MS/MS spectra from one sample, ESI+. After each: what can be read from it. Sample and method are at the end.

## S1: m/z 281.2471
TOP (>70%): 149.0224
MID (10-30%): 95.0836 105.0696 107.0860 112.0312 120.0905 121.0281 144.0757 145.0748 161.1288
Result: Ion formula probably C18H33O2+. Much of the strong signal is not assigned to this ion. Elutes at 6.4 min.

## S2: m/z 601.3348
TOP (>70%): 341.3053 [C21H41O3+]
HIGH (30-70%): 155.0114
MID (10-30%): 276.1334 301.1434 [C18H21O4+] 335.0761 342.3062 343.3118
LOW (<10%): 297.1042 309.3268 341.3706
Result: A weak lead: LPI 18:0, C27H53O12P, [M+H]+. Estimated probability 0.65. Elutes at 6.4 min.

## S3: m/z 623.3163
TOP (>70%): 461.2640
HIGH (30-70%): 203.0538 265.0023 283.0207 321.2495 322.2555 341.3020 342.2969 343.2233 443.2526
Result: Ion formula probably C27H53NaO12P+. This scan alone may not settle the call. Elutes at 6.5 min.

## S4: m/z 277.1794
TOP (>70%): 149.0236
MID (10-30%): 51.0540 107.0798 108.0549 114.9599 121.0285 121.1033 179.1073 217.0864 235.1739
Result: Ion C17H25O3+, likely [M+H]+ of C17H24O3; structure open. Much of the strong signal is not assigned to this ion. Elutes at 6.5 min.

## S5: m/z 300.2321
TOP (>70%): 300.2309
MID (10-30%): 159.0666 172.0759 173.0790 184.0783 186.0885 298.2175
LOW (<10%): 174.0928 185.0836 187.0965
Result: Likely 2-Undecyl-4(1H)-quinolinone, CCCCCCCCCCCc1cc(=O)c2ccccc2[nH]1 or a close isomer (C20H29NO, [M+H]+). Elutes at 6.6 min.

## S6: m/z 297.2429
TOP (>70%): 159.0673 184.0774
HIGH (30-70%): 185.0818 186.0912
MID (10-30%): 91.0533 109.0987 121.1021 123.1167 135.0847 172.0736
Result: Ion formula probably C18H33O3+. Much of the strong signal is not assigned to this ion. Elutes at 6.6 min.

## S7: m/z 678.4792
TOP (>70%): 133.0863 [C6H13O3+] 291.2282
HIGH (30-70%): 177.1135 [C11H15NO+•] 209.1170 [C12H17O3+] 335.2547
MID (10-30%): 121.0622 127.1525 131.0711 [C6H11O3+] 165.0880 292.2318
Result: Ion formula probably C35H68NO11+. This scan alone may not settle the call. Estimated probability 0.90. Elutes at 6.6 min.

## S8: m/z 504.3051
TOP (>70%): 341.3065 [C21H41O3+] 461.2644 [C21H43NaO7P+]
HIGH (30-70%): 120.9671 195.0047 342.3065 462.2688
MID (10-30%): 145.9997 [C4H5NO3P+] 149.0981 164.0085 [C2H8NNaO4P+] 267.2610
Result: Probably LPE 18:0, C23H48NO7P, as [M+Na]+. Estimated probability 0.78. Elutes at 6.7 min.

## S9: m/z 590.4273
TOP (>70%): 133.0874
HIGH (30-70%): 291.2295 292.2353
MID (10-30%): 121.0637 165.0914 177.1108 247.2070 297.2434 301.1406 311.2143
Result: Ion formula probably C31H60NO9+. Elutes at 6.7 min.

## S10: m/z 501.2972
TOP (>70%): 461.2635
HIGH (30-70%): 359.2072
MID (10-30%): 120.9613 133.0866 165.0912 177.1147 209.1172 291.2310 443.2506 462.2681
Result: Fragments with one fitting formula: 133.0866 C6H13O3+. Elutes at 6.8 min.

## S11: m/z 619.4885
TOP (>70%): 321.2397 [C18H34NaO3+]
MID (10-30%): 322.2422
LOW (<10%): 148.8652 184.0731 323.1816 [C16H28NaO5+] 323.2484 349.1733 478.0031 479.2338 540.0176
Result: Ion formula probably C36H68NaO6+. This scan alone may not settle the call. Estimated probability 0.55. Elutes at 7.0 min.

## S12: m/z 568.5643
TOP (>70%): 270.3152 [C18H40N+]
MID (10-30%): 271.3181 272.1996
LOW (<10%): 123.1131 129.1334 133.0914 272.3222 293.2087 321.2393 327.2009
Result: Ion formula probably C36H74NO3+. This scan alone may not settle the call. Estimated probability 0.78. Elutes at 7.1 min.

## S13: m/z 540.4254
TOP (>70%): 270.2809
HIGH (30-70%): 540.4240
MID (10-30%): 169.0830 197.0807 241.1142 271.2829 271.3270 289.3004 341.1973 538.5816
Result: Ion formula probably C31H58NO6+. Much of the strong signal is not assigned to this ion. Elutes at 7.3 min.

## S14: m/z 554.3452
TOP (>70%): 369.3355 [C23H45O3+]
HIGH (30-70%): 173.0175
MID (10-30%): 98.9824 125.0974 155.0089 258.2779 [C16H36NO+] 270.3159 [C18H40N+] 370.3362 382.3313 [C23H44NO3+] 460.1753
Result: Probably LPS 20:0, C26H52NO9P, as [M+H]+. Estimated probability 0.75. Elutes at 7.3 min.

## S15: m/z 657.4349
TOP (>70%): 267.1235 [C14H19O5+] 323.1854 [C18H27O5+]
MID (10-30%): 259.1681 [C17H23O2+] 268.1274 324.1873 415.1767 [C23H27O7+] 433.1886 471.2372 [C27H35O7+] 527.2994 [C31H43O7+] 528.3044 [C31H44O7+•]
Result: [M+H]+ of C39H60O8; a weak lead is CC(C)(C)c1cc(CCC(=O)OCC(CO)(CO)COC(=O)CCc2cc(C(C)(C)C)c(O)c(C(C)(C)C)c2)cc(C(C)(C)C)c1O or something close to it. Likely class: Benzene and substituted derivatives. Estimated probability 0.52. Elutes at 7.8 min.
Structure candidates for C39H60O8 [M+H]+, most likely first: CC(C)(C)c1cc(CCC(=O)OCC(CO)(CO)COC(=O)CCc2cc(C(C)(C)C)c(O)c(C(C)(C)C)c2)cc(C(C)(C)C)c1O 0.37 | CC(C)(C)c1cc(CCC(=O)OCC(C)(COC(=O)CCc2cc(C(C)(C)C)c(O)c(C(C)(C)C)c2)C(O)O)cc(C(C)(C)C)c1O 0.07 | none of these 0.56

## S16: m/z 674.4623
TOP (>70%): 267.1234 [C14H19O5+] 323.1859 [C18H27O5+]
HIGH (30-70%): 324.1908 415.1716 433.1897 471.2402 527.3007
MID (10-30%): 184.0755 [C12H10NO+] 259.1698 [C17H23O2+] 268.1244
Result: Likely CC(C)(C)c1cc(CCC(=O)OCC(CO)(CO)COC(=O)CCc2cc(C(C)(C)C)c(O)c(C(C)(C)C)c2)cc(C(C)(C)C)c1O (C39H60O8, [M+NH4]+). This scan alone may not settle the call. Estimated probability 0.73. Elutes at 7.9 min.
Structure candidates for C39H60O8 [M+NH4]+, most likely first: CC(C)(C)c1cc(CCC(=O)OCC(CO)(CO)COC(=O)CCc2cc(C(C)(C)C)c(O)c(C(C)(C)C)c2)cc(C(C)(C)C)c1O 0.73 | none of these 0.27

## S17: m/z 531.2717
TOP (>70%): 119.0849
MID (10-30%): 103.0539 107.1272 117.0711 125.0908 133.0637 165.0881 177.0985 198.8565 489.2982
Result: Fragments with one fitting formula: 119.0849 C9H11+, 103.0539 C8H7+. Elutes at 7.9 min.

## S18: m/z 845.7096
TOP (>70%): 184.0725 [C5H15NO4P+]
MID (10-30%): 185.0750 186.0716
LOW (<10%): 110.0121 124.9989 184.1134 209.1529 377.2944 379.2468 662.6143
Result: Ion C48H98N2O7P+, likely [M+H]+ of C48H97N2O7P; structure open. Likely class: Glycerophospholipids. Estimated probability 0.74. Elutes at 8.0 min.

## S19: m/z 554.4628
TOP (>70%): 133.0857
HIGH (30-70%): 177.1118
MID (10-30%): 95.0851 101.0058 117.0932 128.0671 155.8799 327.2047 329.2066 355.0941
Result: Ion formula probably C29H64NO8+. Elutes at 8.0 min.

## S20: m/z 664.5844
TOP (>70%): 381.2953 [C21H42NaO4+]
HIGH (30-70%): 382.3017
MID (10-30%): 177.1086 184.1046 213.0894 303.2419 306.2631 [C16H36NO4+] 309.1689 333.2618 [C18H37O5+] 365.3630
Result: Ion formula probably C39H79NNaO5+. Another ion of the same compound would help confirm this. Estimated probability 0.60. Elutes at 8.4 min.

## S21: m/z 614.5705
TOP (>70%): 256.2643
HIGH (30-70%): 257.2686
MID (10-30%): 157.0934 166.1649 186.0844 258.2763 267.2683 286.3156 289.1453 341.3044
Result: Ion formula probably C37H76NO5+. Much of the strong signal is not assigned to this ion. Elutes at 8.4 min.

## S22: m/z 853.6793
TOP (>70%): 184.0732 [C5H15NO4P+]
MID (10-30%): 185.0764 853.6783 [C49H94N2O7P+ precursor]
LOW (<10%): 174.1508 185.1477 290.0828 411.3800 791.5780 794.5837 795.5927
Result: Ion formula probably C49H94N2O7P+. Elutes at 8.4 min.

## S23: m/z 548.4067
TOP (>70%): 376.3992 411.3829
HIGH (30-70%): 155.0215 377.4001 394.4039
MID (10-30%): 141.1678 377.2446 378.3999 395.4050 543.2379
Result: Ion formula probably C29H59NO6P+. This scan alone may not settle the call. Elutes at 8.5 min.

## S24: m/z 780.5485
TOP (>70%): 184.0734 [C5H15NO4P+]
MID (10-30%): 146.9844 [C4H4O4P+] 185.0709 186.0783
LOW (<10%): 104.1058 121.9140 184.0428 184.1129 [C13H14N+] 776.6461 780.5389
Result: A weak lead: PC 36:5, C44H78NO8P, [M+H]+. This scan alone may not settle the call. Estimated probability 0.53. Elutes at 8.6 min.

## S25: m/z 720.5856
TOP (>70%): 184.0734 [C5H15NO4P+]
MID (10-30%): 577.5209 [C37H69O4+] 578.5189
LOW (<10%): 123.0029 185.0760 247.2492 255.2295 265.2563 313.2788 579.5266
Result: Probably PC O-32:0, C40H82NO7P, as [M+H]+. Estimated probability 0.75. Elutes at 8.7 min.

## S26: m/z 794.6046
TOP (>70%): 184.0739 [C5H15NO4P+]
MID (10-30%): 125.0086 201.0406 417.3320 606.5425 [C38H72NO4+] 653.5958 [C41H82O3P+] 735.5361 [C43H76O7P+] 737.5089 791.5645 792.5930
Result: Probably PC O-38:5, C46H84NO7P, as [M+H]+. Estimated probability 0.75. Elutes at 8.9 min.

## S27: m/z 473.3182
TOP (>70%): 361.1921 [C21H30O3P+]
HIGH (30-70%): 305.1290 [C17H22O3P+]
MID (10-30%): 171.0689 249.0715 306.1366 [C17H23O3P+•] 362.1974 417.2620
LOW (<10%): 258.0987 272.7283 363.2052
Result: Ion C29H46O3P+, likely [M+H]+ of C29H45O3P; structure open. Likely class: Benzene and substituted derivatives. This scan alone may not settle the call. Estimated probability 0.85. Elutes at 8.9 min.
Structure candidates for C29H45O3P [M+H]+, most likely first: CC(C)(C)c1ccc(OP(C)(=O)Oc2ccc(C(C)(C)C)cc2C(C)(C)C)c(C(C)(C)C)c1 0.20 | bis(2,4-ditert-butylphenyl) methyl phosphite, COP(Oc1ccc(C(C)(C)C)cc1C(C)(C)C)Oc1ccc(C(C)(C)C)cc1C(C)(C)C 0.11 | Cc1cc(C(C)(C)C)c(OP(O)Oc2ccc(C(C)(C)C)cc2C(C)(C)C)c(C(C)(C)C)c1 0.09 | none of these 0.60

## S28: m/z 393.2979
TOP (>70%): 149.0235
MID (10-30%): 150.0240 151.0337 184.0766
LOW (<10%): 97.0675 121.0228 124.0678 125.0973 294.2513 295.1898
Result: Ion formula probably C22H42NaO4+. This scan alone may not settle the call. Elutes at 9.0 min.

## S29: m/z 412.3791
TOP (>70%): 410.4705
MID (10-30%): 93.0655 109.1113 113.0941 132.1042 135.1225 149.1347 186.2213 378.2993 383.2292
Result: Ion formula probably C25H50NO3+. Much of the strong signal is not assigned to this ion. Elutes at 9.1 min.

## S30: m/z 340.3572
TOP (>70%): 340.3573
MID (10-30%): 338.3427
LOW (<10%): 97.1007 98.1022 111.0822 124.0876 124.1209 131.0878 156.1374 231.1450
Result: Ion formula probably C22H46NO+. Elutes at 9.3 min.

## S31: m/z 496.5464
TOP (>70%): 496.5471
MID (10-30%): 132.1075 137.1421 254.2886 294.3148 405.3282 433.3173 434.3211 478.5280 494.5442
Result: Ion formula probably C33H70NO+. This scan alone may not settle the call. Much of the strong signal is not assigned to this ion. Elutes at 9.4 min.

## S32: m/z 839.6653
TOP (>70%): 184.0724 [C5H15NO4P+]
MID (10-30%): 146.9823 407.2581 460.3849 781.5826 [C44H82N2O7P+] 839.6638 [C48H92N2O7P+ precursor]
LOW (<10%): 105.0879 187.0912 206.0574 [C7H13NO4P+] 837.6844
Result: Probably PC O-40:5, C48H88NO7P, as [M+NH4]+. Estimated probability 0.75. Elutes at 9.4 min.

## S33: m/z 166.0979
TOP (>70%): 124.0863 [C6H10N3+]
MID (10-30%): 94.0633 105.0571 [C7H7N+•] 105.0795 107.0640 111.0926 120.0773 122.0896 123.0892 125.0897
Result: Ion formula probably C8H12N3O+. Estimated probability 0.67. Elutes at 9.5 min.
Structure candidates for C8H11N3O [M+H]+, most likely first: CC(=O)Nc1ccc(C)c(N)n1 (in silico) 0.07 | CC(=O)Nc1cc(C)cc(N)n1 (in silico) 0.04 | CC(=O)Nc1nc(N)ccc1C (in silico) 0.04 | none of these 0.85

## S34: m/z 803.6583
TOP (>70%): 184.0726 [C5H15NO4P+]
MID (10-30%): 660.5988 747.4860
LOW (<10%): 151.1000 173.9092 185.0770 343.2827 [C20H39O4+] 449.3740 [C25H54O4P+] 743.5853 801.6733
Result: Ion formula probably C45H92N2O7P+. This scan alone may not settle the call. Estimated probability 0.52. Elutes at 9.5 min.

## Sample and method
Study organism: Pseudomonas aeruginosa group
MS platform: maXis
Material: sputum culture in artificial CF medium
Setting: pH 5
Health: cystic fibrosis
Project: WinCF pH Experiments
Keywords: cystic fibrosis
Accession: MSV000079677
